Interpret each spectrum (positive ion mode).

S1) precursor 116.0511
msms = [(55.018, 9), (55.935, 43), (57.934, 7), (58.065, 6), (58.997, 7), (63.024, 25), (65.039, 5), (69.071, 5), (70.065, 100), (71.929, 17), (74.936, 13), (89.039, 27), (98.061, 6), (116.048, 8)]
Low-mass fragments fit 89.039 C7H5+, 70.065 C4H8N+, 63.024 C5H3+. Possible markers: 70.065 (proline immonium). No confident formula. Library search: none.

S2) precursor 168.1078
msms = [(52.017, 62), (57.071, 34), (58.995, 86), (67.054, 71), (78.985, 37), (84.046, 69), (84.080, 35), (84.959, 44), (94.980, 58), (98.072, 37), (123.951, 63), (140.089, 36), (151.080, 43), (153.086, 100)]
Neutral losses: NH3 to 151.080. No confident formula. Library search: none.

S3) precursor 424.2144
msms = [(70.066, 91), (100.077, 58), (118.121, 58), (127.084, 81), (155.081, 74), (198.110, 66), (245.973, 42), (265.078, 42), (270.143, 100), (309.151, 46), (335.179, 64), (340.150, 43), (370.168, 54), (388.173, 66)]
Low-mass fragments fit 118.121 C6H16NO+, 100.077 C5H10NO+, 70.066 C4H8N+. Possible markers: 70.066 (proline immonium). No confident formula. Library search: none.

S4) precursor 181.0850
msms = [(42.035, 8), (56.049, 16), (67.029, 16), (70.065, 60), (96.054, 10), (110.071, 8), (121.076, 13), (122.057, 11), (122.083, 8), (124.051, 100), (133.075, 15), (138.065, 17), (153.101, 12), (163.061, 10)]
Low-mass fragments fit 70.065 C4H8N+, 56.049 C3H6N+, 42.035 C2H4N+. Possible markers: 70.065 (proline immonium). No confident formula. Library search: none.

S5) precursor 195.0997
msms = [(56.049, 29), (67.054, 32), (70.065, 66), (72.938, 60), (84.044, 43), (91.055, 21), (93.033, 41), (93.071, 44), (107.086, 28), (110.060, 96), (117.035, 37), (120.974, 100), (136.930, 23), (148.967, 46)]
Low-mass fragments fit 70.065 C4H8N+, 67.054 C5H7+, 56.049 C3H6N+. Possible markers: 70.065 (proline immonium). No confident formula. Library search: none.

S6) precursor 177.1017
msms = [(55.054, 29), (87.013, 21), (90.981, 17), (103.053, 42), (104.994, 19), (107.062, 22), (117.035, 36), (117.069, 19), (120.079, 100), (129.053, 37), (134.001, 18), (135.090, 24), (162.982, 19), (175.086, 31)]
Tentative composition C10H13N2O+. Some main peaks are unassigned, so the spectrum may be mixed.

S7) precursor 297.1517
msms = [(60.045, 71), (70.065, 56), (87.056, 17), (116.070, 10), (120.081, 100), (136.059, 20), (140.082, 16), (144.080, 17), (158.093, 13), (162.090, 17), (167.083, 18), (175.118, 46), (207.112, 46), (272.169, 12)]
Low-mass fragments fit 116.070 C5H10NO2+, 87.056 C3H7N2O+, 70.065 C4H8N+, 60.045 C2H6NO+. Possible markers: 70.065 (proline immonium). No confident formula. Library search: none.

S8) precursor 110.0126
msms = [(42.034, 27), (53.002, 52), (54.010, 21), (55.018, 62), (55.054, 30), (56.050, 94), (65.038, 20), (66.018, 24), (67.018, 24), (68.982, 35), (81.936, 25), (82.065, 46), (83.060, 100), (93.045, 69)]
No confident formula. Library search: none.

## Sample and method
Sample origin: Homo sapiens
MS platform: 6545 Q-TOF LC/MS
Dataset: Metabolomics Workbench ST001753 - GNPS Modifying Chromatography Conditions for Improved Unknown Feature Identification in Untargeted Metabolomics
Tags: GNPS
